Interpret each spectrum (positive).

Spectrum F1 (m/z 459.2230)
95.0876 ... 680, 105.0198 ... 428, 107.0872 ... 1166, 109.0659 ... 619 C7H9O+, 109.1016 ... 5317 C8H13+, 110.1058 ... 419, 119.0860 ... 1197 C9H11+, 121.1003 ... 833, 123.0817 ... 892, 123.1171 ... 814 C9H15+, 127.0378 ... 678, 133.1001 ... 1456, 135.1167 ... 9999 C10H15+, 136.1219 ... 1022, 137.0967 ... 2998 C9H13O+, 138.1013 ... 446, 139.1138 ... 599, 149.1340 ... 1045, 151.1124 ... 1334 C10H15O+, 151.1478 ... 2352 C11H19+, 153.1275 ... 607 C10H17O+, 165.1631 ... 454 C12H21+, 175.1486 ... 4677 C13H19+, 176.1512 ... 395, 193.1587 ... 7821 C13H21O+, 194.1612 ... 1163, 211.1700 ... 4743 C13H23O2+, 212.1721 ... 878
Tentatively CC1=CC(=O)CC(C)(C)C1CCC(C)OC1OC(COC(=O)CC(=O)O)C(O)C(O)C1O or a related isomer (C22H34O10, [M+H]+). RT = 259 s.
Ranked candidates for C22H34O10 [M+H]+: CC1=CC(=O)CC(C)(C)C1CCC(C)OC1OC(COC(=O)CC(=O)O)C(O)C(O)C1O: 68%; other: 32%

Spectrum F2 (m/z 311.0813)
92.0503 ... 887 C6H6N+ (*c1ccc(N)cc1), 108.0450 ... 3606 C6H6NO+, 109.0483 ... 219, 127.0508 ... 352, 141.0537 ... 431, 154.0613 ... 1080 C6H8N3O2+ (*Nc1cc(OC)nc(OC)n1), 155.0686 ... 713, 156.0116 ... 3603 C6H6NO2S+ (*S(=O)(=O)c1ccc(N)cc1), 156.0769 ... 9999 C6H10N3O2+ (*Nc1cc(OC)nc(OC)n1), 157.0492 ... 319, 157.0793 ... 595, 173.0583 ... 818, 218.0231 ... 904 C6H8N3O4S+ (*S(=O)(=O)Nc1cc(OC)nc(OC)n1), 230.0796 ... 590, 245.1043 ... 1098 C12H13N4O2+, 311.0816 ... 1650 precursor
[M+H]+ of C12H14N4O4S, probably Sulfadimethoxine, COc1cc(NS(=O)(=O)c2ccc(N)cc2)nc(OC)n1. Likely class: Benzene and substituted derivatives. RT = 262 s.
Ranked candidates for C12H14N4O4S [M+H]+: Sulfadimethoxine, COc1cc(NS(=O)(=O)c2ccc(N)cc2)nc(OC)n1: 79%; sulphamoprine, COc1cc(OC)nc(NS(=O)(=O)c2ccc(N)cc2)n1: 9%; Sulfadoxine, COc1ncnc(NS(=O)(=O)c2ccc(N)cc2)c1OC: 5%; other: 7%

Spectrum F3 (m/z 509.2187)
137.0604 ... 9999 C8H9O2+, 138.0650 ... 1026, 145.0293 ... 2387 C9H5O2+, 149.0617 ... 1374, 151.0750 ... 4763 C9H11O2+, 161.0612 ... 4719, 161.0982 ... 1235, 162.0645 ... 1368, 163.0759 ... 4028 C10H11O2+, 167.0710 ... 2071 C9H11O3+, 175.0755 ... 3623 C11H11O2+, 177.0555 ... 8251 C10H9O3+, 177.0923 ... 7465 C11H13O2+, 181.0823 ... 1273, 189.0908 ... 5566 C12H13O2+, 195.1018 ... 3798 C11H15O3+, 207.1025 ... 2629 C12H15O3+, 221.1164 ... 1121, 253.0888 ... 1064, 265.0868 ... 1368 C17H13O3+, 279.1048 ... 1817, 283.0950 ... 1514, 285.1093 ... 1691, 291.1024 ... 1089 C19H15O3+, 297.1096 ... 1691, 311.1299 ... 2438, 317.1387 ... 1083 C18H21O5+, 337.1401 ... 1343
Best ion formula, uncertain: C29H33O8+. A better scan would help confirm this. RT = 265 s

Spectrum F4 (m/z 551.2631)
95.0872 ... 541, 107.0853 ... 1009 C8H11+, 119.0860 ... 505 C9H11+, 127.0350 ... 493, 133.1016 ... 781 C10H13+, 135.1197 ... 817, 137.0617 ... 739, 145.0492 ... 878 C6H9O4+, 145.1022 ... 649 C11H13+, 147.0439 ... 997 C9H7O2+, 147.1190 ... 1117, 149.1316 ... 757, 151.0385 ... 944 C8H7O3+, 175.0350 ... 1622, 177.0558 ... 661 C10H9O3+, 179.0697 ... 2259 C10H11O3+, 203.0729 ... 673, 207.0650 ... 9999 C11H11O4+, 208.0671 ... 1484, 257.0847 ... 811, 287.1248 ... 781, 299.0935 ... 685, 300.0927 ... 763, 310.1200 ... 835, 319.2633 ... 523 C21H35O2+, 327.1176 ... 475, 328.1274 ... 649, 351.1095 ... 703
Best ion formula, uncertain: C30H40NaO8+. A better scan would help confirm this. RT = 270 s

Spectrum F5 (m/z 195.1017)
79.0554 ... 762, 91.0546 ... 1540 C7H7+, 95.0507 ... 410, 102.0446 ... 545, 103.0549 ... 3034 C8H7+, 104.0597 ... 669, 105.0453 ... 539, 105.0701 ... 1831 C8H9+, 107.0502 ... 9999 C7H7O+, 109.0637 ... 524, 115.0534 ... 2329 C9H7+, 118.0431 ... 399, 119.0503 ... 643 C8H7O+, 120.0572 ... 1110 C8H8O+•, 121.0669 ... 539, 135.0452 ... 975 C8H7O2+, 135.0806 ... 1681 C9H11O+, 137.0608 ... 768 C8H9O2+, 147.0426 ... 1582, 163.0751 ... 876 C10H11O2+, 165.0585 ... 488, 180.0791 ... 405
Tentatively Methoxyeugenol, C=CCc1cc(OC)c(O)c(OC)c1 or a related isomer (C11H14O3, [M+H]+). A better scan would help confirm this. RT = 272 s.
Ranked candidates for C11H14O3 [M+H]+: Methoxyeugenol, C=CCc1cc(OC)c(O)c(OC)c1: 16%; other: 84%

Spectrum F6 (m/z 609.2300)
123.0412 ... 141, 137.0575 ... 265 C6H10NaO2+, 139.0380 ... 144, 151.0399 ... 154, 153.0568 ... 180, 167.0734 ... 222, 177.0516 ... 273 C8H10NaO3+, 177.0907 ... 334 C11H13O2+, 356.1662 ... 199, 359.1520 ... 194, 360.1505 ... 138, 361.1544 ... 161, 382.1362 ... 478, 394.1429 ... 289, 395.1492 ... 191 C23H23O6+, 397.1262 ... 714 C20H22NaO7+, 398.1333 ... 170, 410.1311 ... 405, 411.1414 ... 242 C21H24NaO7+, 412.1498 ... 4030 C21H25NaO7+•, 413.1555 ... 1218, 414.1585 ... 321, 418.1279 ... 154, 561.2033 ... 144, 579.2231 ... 263, 591.2252 ... 135, 607.2139 ... 1039, 609.2297 ... 9999 precursor
Best ion formula, uncertain: C31H38NaO11+. A better scan would help confirm this. RT = 276 s.
Ranked candidates for C31H38O11 [M+Na]+: COc1cc(C(O)C(CO)Oc2c(OC)cc(C3Oc4c(OC)cc(CCCO)cc4C3CO)cc2OC)ccc1O: 7%; COc1cc(CC2COC(c3cc(OC)c(OC(CO)C(O)c4ccc(O)c(OC)c4)c(OC)c3)C2CO)ccc1O: 4%; other: 89%

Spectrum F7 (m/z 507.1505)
127.0391 ... 278, 137.0589 ... 546, 145.0284 ... 2189 C9H5O2+, 146.0322 ... 287, 169.0484 ... 1127, 177.0547 ... 9999 C10H9O3+, 178.0592 ... 1429, 289.0492 ... 237, 295.1560 ... 296, 321.0967 ... 521 C16H17O7+, 339.1062 ... 289
Likely formula C24H26O12 ([M+H]+, ion C24H27O12+). RT = 282 s

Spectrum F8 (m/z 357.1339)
137.0605 ... 9999 C8H9O2+, 161.0586 ... 2890, 165.0555 ... 2668 C9H9O3+, 177.0556 ... 1694 C10H9O3+, 219.0798 ... 5195 C16H11O+, 220.0874 ... 2153, 235.0741 ... 2617, 236.0827 ... 2834 C16H12O2+•, 246.0680 ... 2710 C17H10O2+•, 247.0756 ... 6821 C17H11O2+, 248.0808 ... 1767, 249.0916 ... 2610 C17H13O2+, 261.0923 ... 3789 C18H13O2+, 263.0715 ... 2632 C17H11O3+, 264.0784 ... 3327 C17H12O3+•, 265.0847 ... 2345, 274.0616 ... 2436, 275.0713 ... 3017 C18H11O3+, 277.0854 ... 4804 C18H13O3+, 278.0936 ... 2436 C18H14O3+•, 279.0986 ... 3420, 289.0871 ... 3659 C19H13O3+, 292.0721 ... 2051, 294.0898 ... 1714 C18H14O4+•, 306.0894 ... 1998 C19H14O4+•, 307.0969 ... 7270 C19H15O4+, 308.1014 ... 1889, 321.1106 ... 2214
Tentatively Balanophonin, COc1cc(C2Oc3c(OC)cc(C=CC=O)cc3C2CO)ccc1O or a related isomer (C20H20O6, [M+H]+). RT = 283 s.
Ranked candidates for C20H20O6 [M+H]+: Balanophonin, COc1cc(C2Oc3c(OC)cc(C=CC=O)cc3C2CO)ccc1O: 41%; COc1cc2c(cc1O)-c1c(OC)cc(C=CC=O)cc1C(CO)C2O: 4%; other: 55%

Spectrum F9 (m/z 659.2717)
123.0447 ... 222, 138.0941 ... 323, 139.0392 ... 277, 151.0383 ... 1157, 166.0861 ... 521 C9H12NO2+, 181.0499 ... 212, 204.0653 ... 3435 C11H10NO3+, 205.0671 ... 489, 243.1128 ... 2854 C14H15N2O2+, 244.1144 ... 422, 285.0773 ... 318, 285.1239 ... 9999 C16H17N2O3+, 286.1265 ... 2517, 299.1378 ... 207, 301.1199 ... 551, 303.0866 ... 2477 C16H15O6+, 303.1349 ... 4360 C16H19N2O4+, 304.0921 ... 378, 304.1377 ... 829, 325.1199 ... 1156, 326.1237 ... 259, 341.1402 ... 255, 357.1449 ... 297, 359.1496 ... 1531 C20H23O6+, 360.1492 ... 253, 642.2612 ... 234
Likely formula C35H38N4O9 ([M+H]+, ion C35H39N4O9+). RT = 296 s.
Ranked candidates for C35H38N4O9 [M+H]+: COC(=O)C1C(=O)c2c([nH]c(Cc3[nH]c(C=O)c(C)c3CCO)c2C)C1c1[nH]c(C=C2NC(=O)C(C3CO3)=C2C)c(C)c1CCC(=O)O (in silico): 20%; other: 80%

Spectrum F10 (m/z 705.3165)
138.0930 ... 702, 152.0695 ... 1754 C6H8N4O+•, 166.0864 ... 1852 C9H12NO2+, 180.1021 ... 9999 C10H14NO2+, 181.1061 ... 1694, 204.0652 ... 745 C11H10NO3+, 303.1337 ... 1136 C16H19N2O4+, 323.1043 ... 833, 325.1171 ... 2629 C15H19NO7+•, 326.1189 ... 648, 329.1110 ... 554, 341.1143 ... 519 C18H17N2O5+, 373.1389 ... 529 C19H21N2O6+, 452.1777 ... 987, 453.1849 ... 421, 462.1684 ... 566, 464.1817 ... 454 C25H26N3O6+, 474.1613 ... 631, 476.1856 ... 939, 480.2131 ... 864 C26H30N3O6+, 492.1776 ... 825 C26H26N3O7+, 494.1923 ... 2230 C26H28N3O7+, 495.1994 ... 495 C23H31N2O10+, 506.1933 ... 1020 C27H28N3O7+, 508.2085 ... 5873 C27H30N3O7+, 509.2124 ... 2248, 524.2036 ... 464 C27H30N3O8+, 609.2324 ... 415
Best ion formula, uncertain: C37H45N4O10+. A better scan would help confirm this. RT = 298 s

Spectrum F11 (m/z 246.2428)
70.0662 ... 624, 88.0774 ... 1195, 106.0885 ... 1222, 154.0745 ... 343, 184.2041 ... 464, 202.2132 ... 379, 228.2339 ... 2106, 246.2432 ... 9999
The ion is C14H32NO2+. A better scan would help confirm this. RT = 304 s

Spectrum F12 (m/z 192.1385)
91.0558 ... 4155, 92.0582 ... 493, 100.0756 ... 532 C5H10NO+, 107.0514 ... 543, 118.0660 ... 453 C8H8N+, 119.0499 ... 9999 C8H7O+, 120.0541 ... 962, 135.0433 ... 481, 192.1403 ... 1240 precursor
Best ion formula, uncertain: C12H18NO+. This spectrum alone may not be enough to confirm it. RT = 314 s

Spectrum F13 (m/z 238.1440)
94.0651 ... 270, 108.0807 ... 399, 109.0653 ... 1183 C7H9O+, 109.0997 ... 203, 117.0691 ... 283, 119.0855 ... 814 C9H11+, 121.0916 ... 402, 135.1029 ... 370, 136.1124 ... 2883 C9H14N+, 137.0934 ... 273, 137.1163 ... 306, 148.0766 ... 2280 C9H10NO+, 149.0841 ... 290, 150.1282 ... 469 C10H16N+, 162.0895 ... 220, 166.0846 ... 201, 178.1227 ... 9999 C11H16NO+, 179.1259 ... 954, 238.1438 ... 984 precursor
Likely formula C13H19NO3 ([M+H]+, ion C13H20NO3+). RT = 326 s

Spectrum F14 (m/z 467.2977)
125.0204 ... 149 C4H6NaO3+, 182.0565 ... 98, 195.0640 ... 223 C8H12NaO4+, 295.1525 ... 717 C14H24NaO5+, 296.1569 ... 120, 321.1658 ... 140, 322.1678 ... 99, 323.1465 ... 265 C15H24NaO6+, 349.1627 ... 218, 365.2663 ... 1092 C20H38NaO4+, 366.2696 ... 409, 389.2650 ... 630, 390.2706 ... 144, 407.2761 ... 497, 408.2843 ... 160, 437.2896 ... 200, 465.2799 ... 130, 467.2975 ... 9999 precursor
Likely formula C24H44O7 ([M+Na]+, ion C24H44NaO7+). RT = 354 s

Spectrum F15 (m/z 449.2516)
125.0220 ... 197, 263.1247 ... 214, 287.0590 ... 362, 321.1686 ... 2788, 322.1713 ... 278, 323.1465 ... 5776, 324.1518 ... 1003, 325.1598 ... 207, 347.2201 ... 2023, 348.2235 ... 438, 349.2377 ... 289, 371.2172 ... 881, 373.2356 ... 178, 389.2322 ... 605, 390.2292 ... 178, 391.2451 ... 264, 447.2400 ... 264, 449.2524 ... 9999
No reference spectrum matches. Formula candidates: C23H38NaO7+ (56% of fragment height). RT = 365 s

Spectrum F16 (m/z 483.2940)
125.0198 ... 250, 165.0550 ... 237, 182.0551 ... 907, 195.0622 ... 1139 C8H12NaO4+, 214.0453 ... 330, 223.1300 ... 208, 266.1498 ... 232, 293.1715 ... 357, 295.1515 ... 1586 C14H24NaO5+, 296.1555 ... 290, 335.1867 ... 251, 351.1806 ... 391, 365.1927 ... 234, 393.1881 ... 617, 395.2042 ... 9999 C19H32NaO7+, 396.2076 ... 2392, 397.2110 ... 361, 435.2728 ... 871 C23H40NaO6+, 436.2767 ... 408, 451.2648 ... 316, 465.2823 ... 299, 483.2924 ... 1337 precursor
Likely formula C24H44O8 ([M+Na]+, ion C24H44NaO8+). RT = 365 s

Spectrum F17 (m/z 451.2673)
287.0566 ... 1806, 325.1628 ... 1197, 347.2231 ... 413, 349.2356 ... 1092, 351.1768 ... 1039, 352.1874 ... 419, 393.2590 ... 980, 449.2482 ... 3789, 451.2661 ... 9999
Best ion formula, uncertain: C23H40NaO7+. Another ion of the same compound would help confirm this. RT = 374 s

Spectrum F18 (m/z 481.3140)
193.1240 ... 357, 195.0637 ... 250, 293.1711 ... 300, 295.1518 ... 1671 C14H24NaO5+, 335.1817 ... 243, 379.2809 ... 411, 395.2047 ... 9999 C19H32NaO7+, 396.2092 ... 1899, 397.2047 ... 206, 403.2825 ... 236, 421.2946 ... 214, 435.2709 ... 641, 451.2675 ... 270, 465.2850 ... 343, 481.3151 ... 1947 precursor
Best ion formula, uncertain: C25H46NaO7+. RT = 375 s

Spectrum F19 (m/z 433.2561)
107.0857 ... 712 C8H11+, 119.0863 ... 2607 C9H11+, 125.0211 ... 353 C4H6NaO3+, 131.0851 ... 378 C10H11+, 133.0639 ... 330, 135.0804 ... 1310 C9H11O+, 247.1353 ... 281, 265.1407 ... 547 C13H22NaO4+, 307.1506 ... 366, 323.1826 ... 1553 C16H28NaO5+, 325.1625 ... 4763 C15H26NaO6+, 326.1647 ... 731, 331.2251 ... 2676 C19H32NaO3+, 332.2260 ... 602, 333.2409 ... 2932 C19H34NaO3+, 334.2410 ... 702, 355.2314 ... 375, 357.2389 ... 1653, 373.2357 ... 657 C21H34NaO4+, 375.2516 ... 1501 C21H36NaO4+, 376.2547 ... 450, 377.2662 ... 349 C21H38NaO4+, 431.2379 ... 398, 433.2556 ... 9999 precursor
Best ion formula, uncertain: C23H38NaO6+. RT = 380 s

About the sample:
Source given for the study: food metagenome
Mass spectrometer: maXis
Method: dilution 1x
Material: organic avocado from mexico, peel of avocado, from whole foods la jolla
Dataset: GFOP - subsets - Qemistree
Accession: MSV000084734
